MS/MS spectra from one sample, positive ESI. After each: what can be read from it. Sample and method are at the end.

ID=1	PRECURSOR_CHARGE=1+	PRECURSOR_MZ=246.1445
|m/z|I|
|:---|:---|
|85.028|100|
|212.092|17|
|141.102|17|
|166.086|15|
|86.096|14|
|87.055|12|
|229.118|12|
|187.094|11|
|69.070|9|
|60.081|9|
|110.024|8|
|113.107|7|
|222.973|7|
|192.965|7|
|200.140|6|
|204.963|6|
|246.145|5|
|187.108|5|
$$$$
Likely formula C10H19N3O4 ([M+H]+, ion C10H20N3O4+). Class: Carboxylic acids and derivatives. A better scan would help confirm this. Confidence 0.90. Observed at 35 s.
Peak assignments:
246.145 precursor
229.118 C10H17N2O4+ loss of NH3
200.140 C9H18N3O2+ loss of CH2O2
187.108 C8H15N2O3+ loss of C2H5NO
166.086 C9H12NO2+ loss of CH8N2O2
141.102 C7H13N2O+
113.107 C6H13N2+
110.024 C5H4NO2+
87.055 C3H7N2O+
86.096 C5H12N+
85.028 C4H5O2+
69.070 C5H9+
60.081 C3H10N+

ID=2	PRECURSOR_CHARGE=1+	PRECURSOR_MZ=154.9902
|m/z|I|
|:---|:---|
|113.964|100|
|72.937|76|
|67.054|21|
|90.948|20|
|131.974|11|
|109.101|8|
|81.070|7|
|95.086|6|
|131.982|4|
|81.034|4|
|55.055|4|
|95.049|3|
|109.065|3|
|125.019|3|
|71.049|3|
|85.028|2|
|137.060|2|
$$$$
Probably not a sample metabolite as such: iron adduct ion, FeC4H7N2O+. Confidence 0.91. Observed at 33 s.

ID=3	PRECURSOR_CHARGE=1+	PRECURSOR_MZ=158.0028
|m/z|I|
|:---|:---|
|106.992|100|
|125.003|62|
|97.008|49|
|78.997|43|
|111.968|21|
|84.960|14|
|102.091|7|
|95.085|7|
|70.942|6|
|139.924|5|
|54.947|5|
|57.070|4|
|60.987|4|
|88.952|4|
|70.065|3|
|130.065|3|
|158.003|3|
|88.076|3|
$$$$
No confident match or formula. Observed at 33 s.

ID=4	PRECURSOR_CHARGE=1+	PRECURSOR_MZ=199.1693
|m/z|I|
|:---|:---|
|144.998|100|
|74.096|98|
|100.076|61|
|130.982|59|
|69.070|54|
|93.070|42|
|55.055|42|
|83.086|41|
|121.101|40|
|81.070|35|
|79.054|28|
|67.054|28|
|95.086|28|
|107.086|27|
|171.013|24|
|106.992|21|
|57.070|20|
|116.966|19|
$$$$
Ion formula C12H23O2+; adduct and structure open. Confidence 0.99. Observed at 34 s.
Peak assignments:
121.101 C9H13+ loss of C3H10O2
107.086 C8H11+ loss of C4H12O2
95.086 C7H11+
93.070 C7H9+
83.086 C6H11+
81.070 C6H9+
79.054 C6H7+
69.070 C5H9+
67.054 C5H7+
57.070 C4H9+
55.055 C4H7+

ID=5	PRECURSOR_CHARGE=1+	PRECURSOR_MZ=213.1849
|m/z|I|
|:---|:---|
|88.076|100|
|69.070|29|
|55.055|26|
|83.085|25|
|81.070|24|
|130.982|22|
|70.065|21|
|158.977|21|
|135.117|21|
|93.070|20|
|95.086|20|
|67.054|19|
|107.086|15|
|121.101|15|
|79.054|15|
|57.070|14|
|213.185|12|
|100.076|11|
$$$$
Small ions: 95.086 C7H11+, 83.085 C6H11+, 81.070 C6H9+, 69.070 C5H9+, 67.054 C5H7+, 57.070 C4H9+, 55.055 C4H7+. Observed at 36 s.

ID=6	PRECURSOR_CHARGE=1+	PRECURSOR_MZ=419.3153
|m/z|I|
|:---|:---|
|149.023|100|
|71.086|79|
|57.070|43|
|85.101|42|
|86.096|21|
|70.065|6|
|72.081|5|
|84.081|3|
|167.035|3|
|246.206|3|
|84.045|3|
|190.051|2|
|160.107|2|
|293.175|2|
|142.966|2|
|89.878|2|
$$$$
Small ions: 86.096 C5H12N+, 85.101 C6H13+, 72.081 C4H10N+, 71.086 C5H11+, 70.065 C4H8N+, 57.070 C4H9+. Commonly read as 86.096 (leucine or isoleucine immonium), though other structures fit. Observed at 36 s.

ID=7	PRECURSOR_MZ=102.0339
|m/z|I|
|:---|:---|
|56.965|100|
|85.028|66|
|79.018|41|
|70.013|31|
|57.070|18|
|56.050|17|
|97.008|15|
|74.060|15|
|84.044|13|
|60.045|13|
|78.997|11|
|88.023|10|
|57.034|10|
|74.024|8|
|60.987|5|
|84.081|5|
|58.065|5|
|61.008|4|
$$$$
Not annotated. Observed at 36 s.

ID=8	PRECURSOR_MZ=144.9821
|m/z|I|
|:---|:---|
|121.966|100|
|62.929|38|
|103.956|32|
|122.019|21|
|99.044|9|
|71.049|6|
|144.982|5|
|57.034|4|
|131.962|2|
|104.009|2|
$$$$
Likely inorganic or metal-containing ion. A better scan would help confirm this. Confidence 0.78. Observed at 38 s.

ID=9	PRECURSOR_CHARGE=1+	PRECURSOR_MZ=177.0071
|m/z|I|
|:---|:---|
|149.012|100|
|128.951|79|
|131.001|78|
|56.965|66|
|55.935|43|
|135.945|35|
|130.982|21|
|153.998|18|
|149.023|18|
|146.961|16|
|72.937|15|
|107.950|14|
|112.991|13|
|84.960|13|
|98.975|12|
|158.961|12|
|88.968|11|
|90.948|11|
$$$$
Likely inorganic or metal-containing ion. Confidence 0.80. Observed at 36 s.

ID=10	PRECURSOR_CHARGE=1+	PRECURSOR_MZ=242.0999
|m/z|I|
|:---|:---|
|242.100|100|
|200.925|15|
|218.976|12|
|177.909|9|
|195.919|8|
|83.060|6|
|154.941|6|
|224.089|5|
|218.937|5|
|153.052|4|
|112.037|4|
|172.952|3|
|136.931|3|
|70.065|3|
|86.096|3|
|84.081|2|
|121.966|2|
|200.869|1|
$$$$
Ion formula C9H17NNaO5+; adduct and structure open. A better scan would help confirm this. Observed at 35 s.

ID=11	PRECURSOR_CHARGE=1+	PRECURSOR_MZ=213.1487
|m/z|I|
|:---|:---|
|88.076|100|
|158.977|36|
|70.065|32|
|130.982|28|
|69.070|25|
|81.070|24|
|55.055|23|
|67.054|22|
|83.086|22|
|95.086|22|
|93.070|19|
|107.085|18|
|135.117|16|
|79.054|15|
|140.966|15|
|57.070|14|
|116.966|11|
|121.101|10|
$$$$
Small ions: 135.117 C10H15+, 121.101 C9H13+, 107.085 C8H11+, 95.086 C7H11+, 93.070 C7H9+, 83.086 C6H11+, 81.070 C6H9+, 79.054 C6H7+, 69.070 C5H9+, 67.054 C5H7+, 57.070 C4H9+, 55.055 C4H7+. Observed at 34 s.

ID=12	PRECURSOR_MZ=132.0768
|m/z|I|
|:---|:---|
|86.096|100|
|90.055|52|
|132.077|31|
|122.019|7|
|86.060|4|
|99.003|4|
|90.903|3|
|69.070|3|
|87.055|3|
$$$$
Ion formula C4H10N3O2+; adduct and structure open. Some main peaks are unassigned, so the spectrum may be mixed. Observed at 37 s.

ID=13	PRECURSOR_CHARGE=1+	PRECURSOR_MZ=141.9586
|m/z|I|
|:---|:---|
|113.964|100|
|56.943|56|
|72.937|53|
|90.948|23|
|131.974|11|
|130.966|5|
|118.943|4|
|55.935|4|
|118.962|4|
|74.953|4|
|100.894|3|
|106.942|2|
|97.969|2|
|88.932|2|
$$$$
Likely inorganic or metal-containing ion. Confidence 0.80. Observed at 39 s.

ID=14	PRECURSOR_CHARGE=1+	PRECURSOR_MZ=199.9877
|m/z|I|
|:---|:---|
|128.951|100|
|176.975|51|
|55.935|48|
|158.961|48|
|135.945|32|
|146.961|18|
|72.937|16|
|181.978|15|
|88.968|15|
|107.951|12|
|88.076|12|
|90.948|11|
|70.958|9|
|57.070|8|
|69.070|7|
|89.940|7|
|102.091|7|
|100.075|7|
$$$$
Likely inorganic or metal-containing ion. Confidence 0.80. Observed at 37 s.

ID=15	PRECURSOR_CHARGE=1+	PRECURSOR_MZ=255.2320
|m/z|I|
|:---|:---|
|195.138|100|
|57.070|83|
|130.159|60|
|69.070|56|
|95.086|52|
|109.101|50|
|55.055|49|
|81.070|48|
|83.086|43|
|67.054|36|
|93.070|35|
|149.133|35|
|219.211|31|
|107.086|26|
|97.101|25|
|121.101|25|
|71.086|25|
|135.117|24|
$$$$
Ion formula C16H31O2+; adduct and structure open. Confidence 1.00. Observed at 35 s.
Peak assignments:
219.211 C16H27+ loss of 2 H2O
135.117 C10H15+
121.101 C9H13+
109.101 C8H13+
107.086 C8H11+
97.101 C7H13+
95.086 C7H11+
93.070 C7H9+
83.086 C6H11+
81.070 C6H9+
71.086 C5H11+
69.070 C5H9+
67.054 C5H7+
57.070 C4H9+
55.055 C4H7+

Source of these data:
Species: Mus musculus
MS platform: Q Exactive
Preparation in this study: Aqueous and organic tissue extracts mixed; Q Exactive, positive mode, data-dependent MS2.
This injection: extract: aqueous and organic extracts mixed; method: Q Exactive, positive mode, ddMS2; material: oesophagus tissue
Data set: Mice GIMap Oesophagus Positive
